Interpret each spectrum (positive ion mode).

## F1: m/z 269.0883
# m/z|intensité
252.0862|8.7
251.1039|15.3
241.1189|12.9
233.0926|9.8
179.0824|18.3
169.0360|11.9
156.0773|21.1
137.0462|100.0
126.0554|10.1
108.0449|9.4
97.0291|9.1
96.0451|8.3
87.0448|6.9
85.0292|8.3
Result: Neutral losses: C5H8O4 to 137.0462. Fragments with one fitting formula: 156.0773 C6H10N3O2+, 137.0462 C5H5N4O+, 126.0554 C6H8NO2+, 108.0449 C6H6NO+, 96.0451 C5H6NO+, 87.0448 C4H7O2+, 85.0292 C4H5O2+. Formula candidates: C10H13N4O5+ (77% of fragment height). It comes off at 143 s.

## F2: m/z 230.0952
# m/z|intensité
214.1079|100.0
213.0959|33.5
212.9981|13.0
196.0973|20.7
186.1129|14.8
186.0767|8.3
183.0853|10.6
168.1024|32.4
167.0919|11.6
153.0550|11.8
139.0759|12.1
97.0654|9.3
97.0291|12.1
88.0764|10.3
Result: Fragments with one fitting formula: 97.0654 C6H9O+, 97.0291 C5H5O2+, 88.0764 C4H10NO+. It comes off at 160 s.

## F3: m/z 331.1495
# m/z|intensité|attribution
331.1529|66.6|precursor
313.1432|24.3|
313.1041|23.8|
295.0939|37.0|
277.0830|44.5|
265.0823|23.3|C12H13N2O5+ (loss of C2H10O2)
237.0877|44.7|C11H13N2O4+ (loss of C3H10O3)
187.0719|76.2|C7H11N2O4+
170.0816|100.0|C8H12NO3+
169.0612|68.0|C7H9N2O3+
152.0709|27.2|C8H10NO2+
138.0555|26.0|C7H8NO2+
97.0291|55.9|C5H5O2+
70.0659|77.5|C4H8N+
Result: Ion formula probably C14H23N2O7+. (p = 0.52). It comes off at 153 s.

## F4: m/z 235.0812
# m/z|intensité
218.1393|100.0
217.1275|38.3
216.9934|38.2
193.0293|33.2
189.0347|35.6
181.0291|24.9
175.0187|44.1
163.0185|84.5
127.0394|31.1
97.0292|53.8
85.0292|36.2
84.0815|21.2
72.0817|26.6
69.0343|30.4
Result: Fragments with one fitting formula: 127.0394 C6H7O3+, 97.0292 C5H5O2+, 85.0292 C4H5O2+, 84.0815 C5H10N+, 69.0343 C4H5O+. Possible markers: 84.0815 (lysine or pipecolate immonium). It comes off at 161 s.

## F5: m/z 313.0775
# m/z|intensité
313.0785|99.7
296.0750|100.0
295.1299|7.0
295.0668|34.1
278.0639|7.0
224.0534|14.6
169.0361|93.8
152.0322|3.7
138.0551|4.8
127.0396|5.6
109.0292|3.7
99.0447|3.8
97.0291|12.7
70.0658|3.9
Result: Fragments with one fitting formula: 97.0291 C5H5O2+. It comes off at 153 s.

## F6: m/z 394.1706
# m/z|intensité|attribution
376.1623|79.1|C16H26NO9+ (loss of H2O)
359.1454|28.1|
358.1505|82.3|C16H24NO8+ (loss of 2 H2O)
341.1352|20.6|
340.1406|15.9|C16H22NO7+ (loss of 3 H2O)
330.1559|82.4|C15H24NO7+ (loss of CH2O2 + H2O)
311.1247|100.0|
262.1291|73.0|C11H20NO6+
244.1184|38.3|C11H18NO5+
232.1189|17.6|C10H18NO5+
216.1237|35.4|C10H18NO4+
150.0919|17.5|C9H12NO+
118.0868|16.1|C5H12NO2+
72.0816|34.2|C4H10N+
Result: Ion formula probably C16H28NO10+. A better scan would help confirm this. (p = 0.76). It comes off at 159 s.

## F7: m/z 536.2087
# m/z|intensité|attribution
536.2056|23.5|precursor
518.2011|6.7|C21H32N3O12+ (loss of H2O)
316.0631|7.0|C7H14N3O11+
314.0845|17.8|C8H16N3O10+
298.0518|8.2|
245.1139|100.0|C10H17N2O5+
227.1027|6.8|C10H15N2O4+
150.0551|10.9|C8H8NO2+
148.0606|6.1|C5H10NO4+
130.0500|7.8|C5H8NO3+
111.0444|17.0|C6H7O2+
102.0556|6.9|C4H8NO2+
85.0294|6.3|C4H5O2+
70.0659|59.7|C4H8N+
Result: C21H34N3O13+; most likely C21H33N3O13 as [M+H]+. No structure assigned. Likely class: Carboxylic acids and derivatives. (p = 0.72). It comes off at 160 s.

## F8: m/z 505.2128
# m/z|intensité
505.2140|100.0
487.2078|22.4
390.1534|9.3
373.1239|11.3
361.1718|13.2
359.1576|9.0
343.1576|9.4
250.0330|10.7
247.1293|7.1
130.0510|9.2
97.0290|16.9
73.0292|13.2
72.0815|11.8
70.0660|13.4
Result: Neutral losses: C6H10O4 to 359.1576. Fragments with one fitting formula: 130.0510 C5H8NO3+, 97.0290 C5H5O2+, 73.0292 C3H5O2+, 72.0815 C4H10N+, 70.0660 C4H8N+. Possible markers: 70.0660 (proline immonium). It comes off at 156 s.

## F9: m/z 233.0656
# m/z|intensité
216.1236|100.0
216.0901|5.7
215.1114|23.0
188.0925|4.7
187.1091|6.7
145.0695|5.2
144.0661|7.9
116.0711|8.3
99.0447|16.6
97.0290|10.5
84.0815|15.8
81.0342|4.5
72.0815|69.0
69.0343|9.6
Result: Fragments with one fitting formula: 99.0447 C5H7O2+, 97.0290 C5H5O2+, 69.0343 C4H5O+. It comes off at 142 s.

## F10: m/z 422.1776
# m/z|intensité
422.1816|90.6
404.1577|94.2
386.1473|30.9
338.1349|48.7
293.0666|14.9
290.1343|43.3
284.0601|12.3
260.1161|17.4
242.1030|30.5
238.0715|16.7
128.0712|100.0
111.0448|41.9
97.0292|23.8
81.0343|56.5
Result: Fragments with one fitting formula: 128.0712 C6H10NO2+, 111.0448 C6H7O2+, 97.0292 C5H5O2+, 81.0343 C5H5O+. It comes off at 162 s.

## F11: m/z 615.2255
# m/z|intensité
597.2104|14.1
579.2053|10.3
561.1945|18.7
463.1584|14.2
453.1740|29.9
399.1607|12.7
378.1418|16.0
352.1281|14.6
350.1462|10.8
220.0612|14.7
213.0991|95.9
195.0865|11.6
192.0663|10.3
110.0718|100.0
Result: Neutral losses: C6H10O5 to 453.1740. Fragments with one fitting formula: 110.0718 C5H8N3+. Possible markers: 110.0718 (histidine immonium). It comes off at 161 s.

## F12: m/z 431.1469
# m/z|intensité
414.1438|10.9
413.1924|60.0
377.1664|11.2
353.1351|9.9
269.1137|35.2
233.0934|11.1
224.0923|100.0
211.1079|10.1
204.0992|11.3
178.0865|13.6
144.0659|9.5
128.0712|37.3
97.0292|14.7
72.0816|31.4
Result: Fragments with one fitting formula: 144.0659 C6H10NO3+, 128.0712 C6H10NO2+, 97.0292 C5H5O2+, 72.0816 C4H10N+. It comes off at 161 s.

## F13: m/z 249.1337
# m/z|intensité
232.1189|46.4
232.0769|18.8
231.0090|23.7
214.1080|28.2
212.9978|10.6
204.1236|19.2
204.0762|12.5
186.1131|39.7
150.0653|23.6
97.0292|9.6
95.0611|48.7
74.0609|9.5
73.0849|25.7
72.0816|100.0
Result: Neutral losses: C2H7N to 204.0762. Fragments with one fitting formula: 95.0611 C5H7N2+, 74.0609 C3H8NO+, 72.0816 C4H10N+. It comes off at 157 s.

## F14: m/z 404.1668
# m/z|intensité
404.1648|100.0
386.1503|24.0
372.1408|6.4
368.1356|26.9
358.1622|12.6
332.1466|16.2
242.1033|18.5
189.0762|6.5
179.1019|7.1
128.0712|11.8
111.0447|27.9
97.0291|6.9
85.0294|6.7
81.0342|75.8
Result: Neutral losses: CH2O2 to 358.1622. Fragments with one fitting formula: 128.0712 C6H10NO2+, 111.0447 C6H7O2+, 97.0291 C5H5O2+, 81.0342 C5H5O+. It comes off at 149 s.

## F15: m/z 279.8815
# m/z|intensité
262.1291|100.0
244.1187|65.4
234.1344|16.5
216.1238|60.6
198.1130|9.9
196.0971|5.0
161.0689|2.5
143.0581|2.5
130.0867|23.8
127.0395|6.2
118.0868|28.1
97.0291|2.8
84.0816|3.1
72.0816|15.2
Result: Fragments with one fitting formula: 72.0816 C4H10N+. It comes off at 141 s.

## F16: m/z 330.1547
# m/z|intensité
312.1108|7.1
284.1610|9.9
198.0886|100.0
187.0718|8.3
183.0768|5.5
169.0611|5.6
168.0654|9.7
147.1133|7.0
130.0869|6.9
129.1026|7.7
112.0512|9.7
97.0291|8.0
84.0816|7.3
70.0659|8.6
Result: Fragments with one fitting formula: 169.0611 C7H9N2O3+, 147.1133 C6H15N2O2+, 130.0869 C6H12NO2+, 129.1026 C6H13N2O+, 112.0512 C4H6N3O+, 97.0291 C5H5O2+, 84.0816 C5H10N+, 70.0659 C4H8N+. Formula candidates: C16H20N5O3+ (67% of fragment height). It comes off at 151 s.

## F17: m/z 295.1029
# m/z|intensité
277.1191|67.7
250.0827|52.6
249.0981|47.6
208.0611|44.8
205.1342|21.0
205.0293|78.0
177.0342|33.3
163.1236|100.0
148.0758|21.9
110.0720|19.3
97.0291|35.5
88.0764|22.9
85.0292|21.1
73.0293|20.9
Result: Neutral losses: CH3NO to 250.0827, CH2O2 to 249.0981. Fragments with one fitting formula: 110.0720 C5H8N3+, 97.0291 C5H5O2+, 88.0764 C4H10NO+, 85.0292 C4H5O2+, 73.0293 C3H5O2+. Possible markers: 110.0720 (histidine immonium). It comes off at 143 s.

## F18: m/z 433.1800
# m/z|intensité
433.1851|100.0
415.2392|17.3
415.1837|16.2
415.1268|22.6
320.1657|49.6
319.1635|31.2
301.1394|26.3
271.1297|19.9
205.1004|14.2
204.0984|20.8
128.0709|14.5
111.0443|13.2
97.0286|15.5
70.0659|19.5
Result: Neutral losses: C5H8O4 to 301.1394, C6H10O5 to 271.1297. Fragments with one fitting formula: 128.0709 C6H10NO2+, 111.0443 C6H7O2+, 97.0286 C5H5O2+, 70.0659 C4H8N+. Possible markers: 70.0659 (proline immonium). It comes off at 165 s.

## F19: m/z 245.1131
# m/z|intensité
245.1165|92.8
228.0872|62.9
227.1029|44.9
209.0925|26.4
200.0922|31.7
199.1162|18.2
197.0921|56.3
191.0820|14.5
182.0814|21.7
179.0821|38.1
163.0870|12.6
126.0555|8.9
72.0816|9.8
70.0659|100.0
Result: Neutral losses: NH3 to 228.0872, H2O to 227.1029, 2 H2O to 209.0925, CH3NO to 200.0922. Fragments with one fitting formula: 126.0555 C6H8NO2+, 72.0816 C4H10N+, 70.0659 C4H8N+. Possible markers: 70.0659 (proline immonium). It comes off at 148 s.

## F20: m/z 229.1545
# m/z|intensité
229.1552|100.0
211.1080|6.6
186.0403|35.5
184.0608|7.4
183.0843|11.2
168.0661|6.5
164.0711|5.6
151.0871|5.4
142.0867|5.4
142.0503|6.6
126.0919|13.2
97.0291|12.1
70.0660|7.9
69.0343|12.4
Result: Ion formula probably C11H21N2O3+. This spectrum alone may not be enough to confirm it. It comes off at 146 s.

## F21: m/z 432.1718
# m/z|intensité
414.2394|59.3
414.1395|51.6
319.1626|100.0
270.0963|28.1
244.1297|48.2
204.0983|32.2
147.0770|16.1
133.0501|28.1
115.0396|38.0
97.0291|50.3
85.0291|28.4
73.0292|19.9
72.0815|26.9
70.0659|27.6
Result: Fragments with one fitting formula: 147.0770 C5H11N2O3+, 133.0501 C5H9O4+, 115.0396 C5H7O3+, 97.0291 C5H5O2+, 85.0291 C4H5O2+, 73.0292 C3H5O2+, 72.0815 C4H10N+, 70.0659 C4H8N+. Possible markers: 70.0659 (proline immonium). It comes off at 160 s.

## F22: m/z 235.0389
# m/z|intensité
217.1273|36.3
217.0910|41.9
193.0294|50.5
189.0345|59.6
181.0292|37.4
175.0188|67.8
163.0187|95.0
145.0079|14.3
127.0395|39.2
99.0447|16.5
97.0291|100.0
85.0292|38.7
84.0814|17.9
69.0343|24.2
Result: Neutral losses: C2H2O to 193.0294, CH2O2 to 189.0345, C2H4O2 to 175.0188. Fragments with one fitting formula: 127.0395 C6H7O3+, 99.0447 C5H7O2+, 97.0291 C5H5O2+, 85.0292 C4H5O2+, 84.0814 C5H10N+, 69.0343 C4H5O+. Possible markers: 84.0814 (lysine or pipecolate immonium). It comes off at 153 s.

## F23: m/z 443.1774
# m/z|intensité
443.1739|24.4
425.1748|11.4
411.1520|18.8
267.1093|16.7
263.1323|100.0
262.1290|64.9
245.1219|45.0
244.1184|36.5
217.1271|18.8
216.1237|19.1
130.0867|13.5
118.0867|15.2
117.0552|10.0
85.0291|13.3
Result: Fragments with one fitting formula: 130.0867 C6H12NO2+, 118.0867 C5H12NO2+, 117.0552 C5H9O3+, 85.0291 C4H5O2+. It comes off at 150 s.

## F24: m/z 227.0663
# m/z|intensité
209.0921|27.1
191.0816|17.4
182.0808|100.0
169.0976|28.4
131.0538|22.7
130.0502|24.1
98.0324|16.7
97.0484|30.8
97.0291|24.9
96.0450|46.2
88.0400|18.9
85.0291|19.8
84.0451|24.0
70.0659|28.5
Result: Fragments with one fitting formula: 130.0502 C5H8NO3+, 97.0291 C5H5O2+, 96.0450 C5H6NO+, 88.0400 C3H6NO2+, 85.0291 C4H5O2+, 84.0451 C4H6NO+, 70.0659 C4H8N+. Possible markers: 84.0451 (glutamate or glutamine fragment), 70.0659 (proline immonium). It comes off at 143 s.

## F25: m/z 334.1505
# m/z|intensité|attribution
334.1496|100.0|precursor
316.1404|62.3|C14H22NO7+ (loss of H2O)
298.1293|23.2|C14H20NO6+ (loss of 2 H2O)
298.0923|12.3|
288.1085|18.9|C12H18NO7+ (loss of C2H6O)
268.1379|17.2|
217.0826|33.9|
208.0975|19.3|C11H14NO3+
202.1080|16.2|C9H16NO4+
190.0710|11.6|C7H12NO5+
130.0505|11.2|C5H8NO3+
102.0557|20.4|C4H8NO2+
81.0342|13.2|C5H5O+
70.0659|15.0|C4H8N+
Result: Ion formula probably C14H24NO8+. (p = 0.52). It comes off at 142 s.

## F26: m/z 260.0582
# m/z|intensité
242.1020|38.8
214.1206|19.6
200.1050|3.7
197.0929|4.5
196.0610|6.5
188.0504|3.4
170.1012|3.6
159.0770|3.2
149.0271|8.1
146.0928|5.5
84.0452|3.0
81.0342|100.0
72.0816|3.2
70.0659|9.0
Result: Fragments with one fitting formula: 81.0342 C5H5O+, 70.0659 C4H8N+. It comes off at 151 s.

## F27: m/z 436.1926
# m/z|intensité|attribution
418.1858|10.5|
305.1353|10.5|C12H21N2O7+
274.0926|9.9|C11H16NO7+
256.0820|43.0|C11H14NO6+
238.0716|61.4|C11H12NO5+
226.0716|37.8|C10H12NO5+
208.0609|11.2|C10H10NO4+
192.0659|9.8|C10H10NO3+
142.0504|12.8|C6H8NO3+
132.0660|13.0|C5H10NO3+
130.0503|100.0|C5H8NO3+
127.0394|12.1|C6H7O3+
97.0290|48.9|C5H5O2+
85.0291|9.4|C4H5O2+
Result: Ion formula probably C17H30N3O10+. (p = 0.56). It comes off at 166 s.

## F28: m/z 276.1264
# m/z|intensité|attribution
260.1130|23.8|
259.1207|34.0|
242.1028|14.6|
241.1101|22.9|
231.0086|16.1|
223.0979|18.9|
205.0290|18.6|
199.0978|30.2|C10H15O4+ (loss of C2H7NS)
197.0928|23.1|
144.1216|15.0|
144.1024|100.0|C7H14NO2+
130.0503|14.4|C5H8NO3+
97.0291|28.9|C5H5O2+
72.0816|14.6|C4H10N+
Result: Ion formula probably C12H22NO4S+. This spectrum alone may not be enough to confirm it. (p = 0.58). It comes off at 150 s.
Ranked candidates for C12H21NO4S [M+H]+: 0.36 2-(7-carboxyheptyl)-1,3-thiazolidine-4-carboxylic acid, O=C(O)CCCCCCCC1NC(C(=O)O)CS1 | 0.64 none of these

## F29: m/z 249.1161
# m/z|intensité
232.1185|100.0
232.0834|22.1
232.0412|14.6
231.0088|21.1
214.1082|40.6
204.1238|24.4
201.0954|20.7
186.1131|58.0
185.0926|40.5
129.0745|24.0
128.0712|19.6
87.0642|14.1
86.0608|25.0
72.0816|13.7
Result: Ion formula probably C10H18NO6+. The selected precursor is its M+1 isotope peak. It comes off at 165 s.

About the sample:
Source given for the study: cereal vinegar sediment (food)
Instrument: Q Exactive HF-X
Material: cereal vinegar sediment
Extract: 80% methanol
Method: positive mode, HSS T3, Q Exactive HF-X
Title: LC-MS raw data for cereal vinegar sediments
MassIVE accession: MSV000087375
